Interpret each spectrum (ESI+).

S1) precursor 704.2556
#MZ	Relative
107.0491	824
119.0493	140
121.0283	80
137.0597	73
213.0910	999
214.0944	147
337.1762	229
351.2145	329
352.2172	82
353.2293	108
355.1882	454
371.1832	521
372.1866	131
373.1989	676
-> Ranked ion formulas (unconfirmed): C38H39N3NaO9+ 0.13. Retention 234 s.

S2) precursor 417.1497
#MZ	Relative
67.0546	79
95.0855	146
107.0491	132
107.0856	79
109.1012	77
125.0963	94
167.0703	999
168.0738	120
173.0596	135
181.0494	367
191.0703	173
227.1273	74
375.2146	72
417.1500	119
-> Ranked ion formulas (unconfirmed): C17H25N2O10+ 0.31. Small ions: 109.1012 C8H13+, 107.0856 C8H11+, 95.0855 C7H11+, 67.0546 C5H7+. Retention 232 s.

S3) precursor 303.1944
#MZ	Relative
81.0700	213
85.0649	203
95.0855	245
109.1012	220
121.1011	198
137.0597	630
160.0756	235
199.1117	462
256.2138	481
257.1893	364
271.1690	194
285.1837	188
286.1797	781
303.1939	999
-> Composition C19H27O3+; not identified further. Retention 240 s.
Annotated peaks: m/z 303.1939 C19H27O3+ (precursor); m/z 285.1837 C19H25O2+; m/z 271.1690 C18H23O2+; m/z 257.1893 C18H25O+; m/z 199.1117 C14H15O+; m/z 137.0597 C8H9O2+; m/z 121.1011 C9H13+; m/z 109.1012 C8H13+; m/z 95.0855 C7H11+; m/z 85.0649 C5H9O+; m/z 81.0700 C6H9+

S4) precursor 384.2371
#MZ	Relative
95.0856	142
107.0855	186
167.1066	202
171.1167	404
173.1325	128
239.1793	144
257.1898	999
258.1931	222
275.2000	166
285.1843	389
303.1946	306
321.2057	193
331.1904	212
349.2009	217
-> Likely formula C20H30O6 ([M+NH4]+, ion C20H34NO6+). Retention 230 s.
Annotated peaks: m/z 349.2009 C20H29O5+; m/z 331.1904 C20H27O4+; m/z 321.2057 C19H29O4+; m/z 303.1946 C19H27O3+; m/z 285.1843 C19H25O2+; m/z 275.2000 C18H27O2+; m/z 257.1898 C18H25O+; m/z 239.1793 C18H23+; m/z 173.1325 C13H17+; m/z 171.1167 C13H15+; m/z 167.1066 C10H15O2+; m/z 107.0855 C8H11+; m/z 95.0856 C7H11+

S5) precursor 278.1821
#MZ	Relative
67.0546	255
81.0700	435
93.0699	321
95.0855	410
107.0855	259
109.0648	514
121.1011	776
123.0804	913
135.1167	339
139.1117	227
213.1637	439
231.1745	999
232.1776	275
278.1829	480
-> Small ions: 135.1167 C10H15+, 121.1011 C9H13+, 107.0855 C8H11+, 95.0855 C7H11+, 93.0699 C7H9+, 81.0700 C6H9+, 67.0546 C5H7+. Retention 238 s.

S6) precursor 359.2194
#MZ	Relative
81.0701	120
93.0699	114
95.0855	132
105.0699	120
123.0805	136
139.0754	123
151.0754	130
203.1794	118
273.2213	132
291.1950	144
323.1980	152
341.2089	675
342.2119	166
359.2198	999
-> Likely formula C20H32O4 ([M+Na]+, ion C20H32NaO4+). This scan alone may not settle the call. Retention 232 s.
Annotated peaks: m/z 359.2198 C20H32NaO4+ (precursor); m/z 341.2089 C20H30NaO3+; m/z 273.2213 C19H29O+; m/z 203.1794 C15H23+; m/z 151.0754 C9H11O2+; m/z 139.0754 C8H11O2+; m/z 123.0805 C8H11O+; m/z 105.0699 C8H9+; m/z 95.0855 C7H11+; m/z 93.0699 C7H9+; m/z 81.0701 C6H9+

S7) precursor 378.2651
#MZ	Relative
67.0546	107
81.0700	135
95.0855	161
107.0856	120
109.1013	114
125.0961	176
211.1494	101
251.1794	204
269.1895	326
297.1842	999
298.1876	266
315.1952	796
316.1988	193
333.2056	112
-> Ion formula probably C22H36NO4+. Retention 236 s.
Annotated peaks: m/z 333.2056 C20H29O4+; m/z 315.1952 C20H27O3+; m/z 297.1842 C20H25O2+; m/z 269.1895 C19H25O+; m/z 251.1794 C19H23+; m/z 125.0961 C8H13O+; m/z 109.1013 C8H13+; m/z 107.0856 C8H11+; m/z 95.0855 C7H11+; m/z 81.0700 C6H9+; m/z 67.0546 C5H7+

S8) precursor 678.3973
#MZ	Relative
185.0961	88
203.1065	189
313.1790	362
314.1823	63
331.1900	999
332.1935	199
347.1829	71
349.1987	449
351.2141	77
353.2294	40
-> Ion formula probably C40H56NO8+. Another ion of the same compound would help confirm this. Retention 239 s.
Annotated peaks: m/z 351.2141 C20H31O5+; m/z 349.1987 C20H29O5+; m/z 347.1829 C20H27O5+; m/z 331.1900 C20H27O4+; m/z 313.1790 C20H25O3+; m/z 203.1065 C13H15O2+; m/z 185.0961 C13H13O+

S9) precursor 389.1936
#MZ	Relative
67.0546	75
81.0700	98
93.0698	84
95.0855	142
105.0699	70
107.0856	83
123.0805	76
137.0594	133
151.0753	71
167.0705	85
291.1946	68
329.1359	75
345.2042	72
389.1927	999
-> Likely formula C20H30O6 ([M+Na]+, ion C20H30NaO6+). Another ion of the same compound would help confirm this. Retention 232 s.
Annotated peaks: m/z 389.1927 C20H30NaO6+ (precursor); m/z 345.2042 C19H30NaO4+; m/z 329.1359 C17H22NaO5+; m/z 167.0705 C9H11O3+; m/z 151.0753 C9H11O2+; m/z 137.0594 C8H9O2+; m/z 123.0805 C8H11O+; m/z 107.0856 C8H11+; m/z 105.0699 C8H9+; m/z 95.0855 C7H11+; m/z 93.0698 C7H9+; m/z 81.0700 C6H9+; m/z 67.0546 C5H7+

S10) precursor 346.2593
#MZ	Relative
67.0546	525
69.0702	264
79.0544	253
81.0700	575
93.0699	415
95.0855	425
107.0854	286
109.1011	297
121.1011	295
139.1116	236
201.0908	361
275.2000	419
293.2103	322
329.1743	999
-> Likely formula C18H32O5 ([M+NH4]+, ion C18H36NO5+). This scan alone may not settle the call. Retention 232 s.
Annotated peaks: m/z 293.2103 C18H29O3+; m/z 275.2000 C18H27O2+; m/z 139.1116 C9H15O+; m/z 121.1011 C9H13+; m/z 109.1011 C8H13+; m/z 107.0854 C8H11+; m/z 95.0855 C7H11+; m/z 93.0699 C7H9+; m/z 81.0700 C6H9+; m/z 79.0544 C6H7+; m/z 69.0702 C5H9+; m/z 67.0546 C5H7+

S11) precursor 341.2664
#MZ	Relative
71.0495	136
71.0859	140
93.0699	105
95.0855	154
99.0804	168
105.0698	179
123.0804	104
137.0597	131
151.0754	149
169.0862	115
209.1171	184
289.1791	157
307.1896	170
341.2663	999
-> Ion formula probably C20H37O4+. This scan alone may not settle the call. Retention 243 s.
Annotated peaks: m/z 341.2663 C20H37O4+ (precursor); m/z 169.0862 C9H13O3+; m/z 151.0754 C9H11O2+; m/z 137.0597 C8H9O2+; m/z 123.0804 C8H11O+; m/z 105.0698 C8H9+; m/z 99.0804 C6H11O+; m/z 95.0855 C7H11+; m/z 93.0699 C7H9+; m/z 71.0859 C5H11+; m/z 71.0495 C4H7O+

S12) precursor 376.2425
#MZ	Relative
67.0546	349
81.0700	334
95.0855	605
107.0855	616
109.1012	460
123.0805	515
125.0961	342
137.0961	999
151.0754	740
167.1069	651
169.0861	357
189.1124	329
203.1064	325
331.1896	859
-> Small ions: 109.1012 C8H13+, 107.0855 C8H11+, 95.0855 C7H11+, 81.0700 C6H9+, 67.0546 C5H7+. Retention 238 s.

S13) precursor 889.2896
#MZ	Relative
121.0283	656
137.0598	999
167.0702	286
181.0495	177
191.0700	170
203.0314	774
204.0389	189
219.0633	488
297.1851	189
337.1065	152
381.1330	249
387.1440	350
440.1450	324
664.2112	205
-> Likely formula C44H50O18 ([M+Na]+, ion C44H50NaO18+). Another ion of the same compound would help confirm this. Retention 233 s.
Annotated peaks: m/z 297.1851 C20H25O2+; m/z 219.0633 C10H12NaO4+; m/z 204.0389 C9H9NaO4+•; m/z 203.0314 C9H8NaO4+; m/z 191.0700 C11H11O3+; m/z 181.0495 C9H9O4+; m/z 167.0702 C9H11O3+; m/z 137.0598 C8H9O2+; m/z 121.0283 C7H5O2+

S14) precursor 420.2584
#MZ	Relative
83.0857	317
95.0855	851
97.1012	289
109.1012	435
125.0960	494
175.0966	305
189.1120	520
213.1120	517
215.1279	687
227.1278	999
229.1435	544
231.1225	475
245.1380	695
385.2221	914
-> Ion formula probably C20H38NO8+. Retention 237 s.
Annotated peaks: m/z 385.2221 C20H33O7+; m/z 245.1380 C12H21O5+; m/z 231.1225 C11H19O5+; m/z 229.1435 C12H21O4+; m/z 227.1278 C12H19O4+; m/z 215.1279 C11H19O4+; m/z 213.1120 C11H17O4+; m/z 189.1120 C9H17O4+; m/z 175.0966 C8H15O4+; m/z 125.0960 C8H13O+; m/z 109.1012 C8H13+; m/z 97.1012 C7H13+; m/z 95.0855 C7H11+; m/z 83.0857 C6H11+

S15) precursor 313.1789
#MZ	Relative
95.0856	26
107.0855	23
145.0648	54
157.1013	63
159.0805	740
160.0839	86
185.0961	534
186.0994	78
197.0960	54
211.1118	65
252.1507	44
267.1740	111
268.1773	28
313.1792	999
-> Likely formula C20H24O3 ([M+H]+, ion C20H25O3+). Retention 237 s.
Chance of each structure: C=C(C)c1ccc2c(c1)C(=O)CC1C(C)(C(=O)O)CCCC21C as [M+H]+ (in silico) 0.09; 15-Hydroxy-7-oxodehydroabietic acid, CC(C)(O)c1ccc2c(c1)C(=O)CC1C(C)(C(=O)O)CCCC21C as [M+H-H2O]+ 0.08; other 0.83
Annotated peaks: m/z 313.1792 C20H25O3+ (precursor); m/z 267.1740 C19H23O+; m/z 211.1118 C15H15O+; m/z 197.0960 C14H13O+; m/z 185.0961 C13H13O+; m/z 159.0805 C11H11O+; m/z 157.1013 C12H13+; m/z 145.0648 C10H9O+

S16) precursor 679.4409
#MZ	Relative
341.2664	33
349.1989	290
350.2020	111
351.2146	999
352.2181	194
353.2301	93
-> Ranked ion formulas (unconfirmed): C38H63O10+ 0.31. Retention 242 s.

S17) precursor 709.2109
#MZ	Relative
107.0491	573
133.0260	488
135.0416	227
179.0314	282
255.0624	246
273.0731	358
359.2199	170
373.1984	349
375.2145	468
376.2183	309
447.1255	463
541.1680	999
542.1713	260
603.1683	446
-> Ion formula probably C36H37O15+. Retention 233 s.
Annotated peaks: m/z 603.1683 C29H31O14+; m/z 447.1255 C22H23O10+; m/z 376.2183 C29H28+•; m/z 373.1984 C22H29O5+; m/z 107.0491 C7H7O+

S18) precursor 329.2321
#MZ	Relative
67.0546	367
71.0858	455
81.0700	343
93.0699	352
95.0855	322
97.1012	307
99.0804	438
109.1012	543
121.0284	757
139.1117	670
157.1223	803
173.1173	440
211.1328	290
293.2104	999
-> Likely formula C18H32O5 ([M+H]+, ion C18H33O5+). Retention 242 s.
Annotated peaks: m/z 293.2104 C18H29O3+; m/z 211.1328 C12H19O3+; m/z 173.1173 C9H17O3+; m/z 157.1223 C9H17O2+; m/z 139.1117 C9H15O+; m/z 121.0284 C7H5O2+; m/z 109.1012 C8H13+; m/z 99.0804 C6H11O+; m/z 97.1012 C7H13+; m/z 95.0855 C7H11+; m/z 93.0699 C7H9+; m/z 81.0700 C6H9+; m/z 71.0858 C5H11+; m/z 67.0546 C5H7+

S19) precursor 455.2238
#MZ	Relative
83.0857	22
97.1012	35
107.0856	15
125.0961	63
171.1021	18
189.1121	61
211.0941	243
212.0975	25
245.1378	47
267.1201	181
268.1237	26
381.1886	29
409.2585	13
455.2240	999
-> Ion formula probably C21H36NaO9+. Retention 235 s.
Annotated peaks: m/z 455.2240 C21H36NaO9+ (precursor); m/z 267.1201 C12H20NaO5+; m/z 245.1378 C12H21O5+; m/z 211.0941 C9H16NaO4+; m/z 189.1121 C9H17O4+; m/z 171.1021 C9H15O3+; m/z 125.0961 C8H13O+; m/z 107.0856 C8H11+; m/z 97.1012 C7H13+; m/z 83.0857 C6H11+

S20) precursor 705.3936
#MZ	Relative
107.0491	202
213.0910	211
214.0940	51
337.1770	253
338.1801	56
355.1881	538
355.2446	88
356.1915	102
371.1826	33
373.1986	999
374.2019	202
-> Ion formula probably C40H58NaO9+. Another ion of the same compound would help confirm this. Retention 236 s.
Annotated peaks: m/z 355.2446 C18H36NaO5+; m/z 337.1770 C20H26NaO3+; m/z 213.0910 C14H13O2+; m/z 107.0491 C7H7O+

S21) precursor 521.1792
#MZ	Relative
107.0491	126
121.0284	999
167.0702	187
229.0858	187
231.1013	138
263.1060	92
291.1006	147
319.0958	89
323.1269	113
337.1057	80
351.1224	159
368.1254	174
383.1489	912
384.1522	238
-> Likely formula C29H28O9 ([M+H]+, ion C29H29O9+). Retention 241 s.
Annotated peaks: m/z 383.1489 C22H23O6+; m/z 368.1254 C21H20O6+•; m/z 351.1224 C21H19O5+; m/z 337.1057 C20H17O5+; m/z 323.1269 C20H19O4+; m/z 319.0958 C20H15O4+; m/z 291.1006 C19H15O3+; m/z 263.1060 C18H15O2+; m/z 231.1013 C14H15O3+; m/z 229.0858 C14H13O3+; m/z 167.0702 C9H11O3+; m/z 121.0284 C7H5O2+; m/z 107.0491 C7H7O+

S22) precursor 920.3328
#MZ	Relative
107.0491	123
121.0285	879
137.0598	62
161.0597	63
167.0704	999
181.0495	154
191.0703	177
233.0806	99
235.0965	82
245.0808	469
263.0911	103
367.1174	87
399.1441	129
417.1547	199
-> Likely formula C47H50O18 ([M+NH4]+, ion C47H54NO18+). Retention 234 s.
Annotated peaks: m/z 417.1547 C22H25O8+; m/z 399.1441 C22H23O7+; m/z 367.1174 C21H19O6+; m/z 263.0911 C14H15O5+; m/z 245.0808 C14H13O4+; m/z 235.0965 C13H15O4+; m/z 233.0806 C13H13O4+; m/z 191.0703 C11H11O3+; m/z 181.0495 C9H9O4+; m/z 167.0704 C9H11O3+; m/z 161.0597 C10H9O2+; m/z 137.0598 C8H9O2+; m/z 121.0285 C7H5O2+; m/z 107.0491 C7H7O+

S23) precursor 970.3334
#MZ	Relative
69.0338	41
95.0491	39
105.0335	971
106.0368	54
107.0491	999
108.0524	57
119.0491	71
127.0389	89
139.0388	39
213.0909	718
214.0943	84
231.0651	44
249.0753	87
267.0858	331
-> Likely formula C47H52O21 ([M+NH4]+, ion C47H56NO21+). Retention 241 s.
Annotated peaks: m/z 267.0858 C13H15O6+; m/z 249.0753 C13H13O5+; m/z 231.0651 C13H11O4+; m/z 213.0909 C14H13O2+; m/z 127.0389 C6H7O3+; m/z 119.0491 C8H7O+; m/z 107.0491 C7H7O+; m/z 105.0335 C7H5O+; m/z 69.0338 C4H5O+

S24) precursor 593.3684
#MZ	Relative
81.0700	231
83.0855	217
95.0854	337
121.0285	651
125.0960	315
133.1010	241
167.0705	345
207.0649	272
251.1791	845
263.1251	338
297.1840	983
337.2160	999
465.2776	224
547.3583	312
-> Small ions: 133.1010 C10H13+, 95.0854 C7H11+, 83.0855 C6H11+, 81.0700 C6H9+. Retention 237 s.

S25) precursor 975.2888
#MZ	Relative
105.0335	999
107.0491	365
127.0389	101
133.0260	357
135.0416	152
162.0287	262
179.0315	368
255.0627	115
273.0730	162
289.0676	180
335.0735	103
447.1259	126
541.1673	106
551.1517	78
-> Ion formula probably C47H52NaO21+. Retention 241 s.
Annotated peaks: m/z 335.0735 C14H16NaO8+; m/z 289.0676 C13H14NaO6+; m/z 273.0730 C13H14NaO5+; m/z 255.0627 C13H12NaO4+; m/z 179.0315 C7H8NaO4+; m/z 162.0287 C7H7NaO3+•; m/z 135.0416 C6H8NaO2+; m/z 133.0260 C6H6NaO2+; m/z 127.0389 C6H7O3+; m/z 107.0491 C7H7O+; m/z 105.0335 C7H5O+

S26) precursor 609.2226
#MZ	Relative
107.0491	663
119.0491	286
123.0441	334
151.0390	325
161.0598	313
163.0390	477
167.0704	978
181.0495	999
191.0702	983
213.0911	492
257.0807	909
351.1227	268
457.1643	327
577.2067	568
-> Ranked ion formulas (unconfirmed): C23H37N4O15+ 0.14. Retention 242 s.

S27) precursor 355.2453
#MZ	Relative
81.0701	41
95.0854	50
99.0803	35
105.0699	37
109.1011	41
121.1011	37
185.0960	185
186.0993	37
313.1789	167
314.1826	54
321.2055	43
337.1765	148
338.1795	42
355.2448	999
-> Small ions: 121.1011 C9H13+, 109.1011 C8H13+, 105.0699 C8H9+, 95.0854 C7H11+, 81.0701 C6H9+. Retention 238 s.

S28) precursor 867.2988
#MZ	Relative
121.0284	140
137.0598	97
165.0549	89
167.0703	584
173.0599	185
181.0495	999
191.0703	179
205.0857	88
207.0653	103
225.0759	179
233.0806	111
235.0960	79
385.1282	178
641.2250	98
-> Likely formula C44H50O18 ([M+H]+, ion C44H51O18+). Retention 233 s.
Chance of each structure for C44H50O18 [M+H]+: COc1cc(C(=O)C(CO)Oc2c(OC)cc(C3OCC4C(c5cc(OC)c(OC(CO)C(=O)c6cc(OC)c(O)c(OC)c6)c(OC)c5)OCC34)cc2OC)cc(OC)c1O (in silico) 0.13; other 0.87
Annotated peaks: m/z 385.1282 C21H21O7+; m/z 235.0960 C13H15O4+; m/z 233.0806 C13H13O4+; m/z 225.0759 C11H13O5+; m/z 207.0653 C11H11O4+; m/z 205.0857 C12H13O3+; m/z 191.0703 C11H11O3+; m/z 181.0495 C9H9O4+; m/z 173.0599 C11H9O2+; m/z 167.0703 C9H11O3+; m/z 165.0549 C9H9O3+; m/z 137.0598 C8H9O2+; m/z 121.0284 C7H5O2+

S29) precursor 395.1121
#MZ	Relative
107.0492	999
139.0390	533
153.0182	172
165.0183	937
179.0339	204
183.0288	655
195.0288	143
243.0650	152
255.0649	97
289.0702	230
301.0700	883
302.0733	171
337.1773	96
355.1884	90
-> Likely formula C22H18O7 ([M+H]+, ion C22H19O7+). Class: Diarylheptanoids. Retention 235 s.
Chance of each structure for C22H18O7 [M+H]+: O=C1c2c(O)cc(O)c(Cc3ccccc3O)c2OC(c2ccc(O)cc2)C1O (in silico) 0.11; Gericudranin E, O=C1c2c(cc(O)c(Cc3ccc(O)cc3)c2O)OC(c2ccc(O)cc2)C1O 0.04; O=C1c2c(cc(O)c(Cc3ccccc3O)c2O)OC(c2ccc(O)cc2)C1O (in silico) 0.03; other 0.82
Annotated peaks: m/z 301.0700 C16H13O6+; m/z 289.0702 C15H13O6+; m/z 255.0649 C15H11O4+; m/z 243.0650 C14H11O4+; m/z 195.0288 C9H7O5+; m/z 183.0288 C8H7O5+; m/z 179.0339 C9H7O4+; m/z 165.0183 C8H5O4+; m/z 153.0182 C7H5O4+; m/z 139.0390 C7H7O3+; m/z 107.0492 C7H7O+

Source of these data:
Source: Mus musculus
MS platform: Q Exactive
Preparation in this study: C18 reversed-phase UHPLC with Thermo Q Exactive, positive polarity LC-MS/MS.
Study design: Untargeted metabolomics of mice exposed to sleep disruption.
Treatment: sleep disruption (group not specified)
Method: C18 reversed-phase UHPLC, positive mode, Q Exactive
Strain: C57BL/6N
Study: ONR MouseStudy
Keywords: Sleep disruption
Accession: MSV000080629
